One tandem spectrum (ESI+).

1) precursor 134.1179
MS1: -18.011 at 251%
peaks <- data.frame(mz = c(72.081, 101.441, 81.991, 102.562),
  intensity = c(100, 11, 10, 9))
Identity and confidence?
Likely formula C6H15NO2 ([M+H]+, ion C6H16NO2+). A better scan would help confirm this. Confidence 0.83. RT 10.1 min. CE 30.
Peak formulas, by exact mass: 72.081: C4H10N+
Structure candidates for C6H15NO2 [M+H]+, most likely first: 2-(2-(Dimethylamino)ethoxy)ethanol, CN(C)CCOCCO 0.11 | 2-(3-amino-2-methylpropoxy)ethanol, CC(CN)COCCO 0.04 | other 0.85

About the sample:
Source: Homo sapiens
Mass spectrometer: Thermo Q Exactive Plus Orbitrap
This injection: method: HILIC, positive mode; time: time point 1; material: jejunum lumen supernatant; factor: Time point 1
Study: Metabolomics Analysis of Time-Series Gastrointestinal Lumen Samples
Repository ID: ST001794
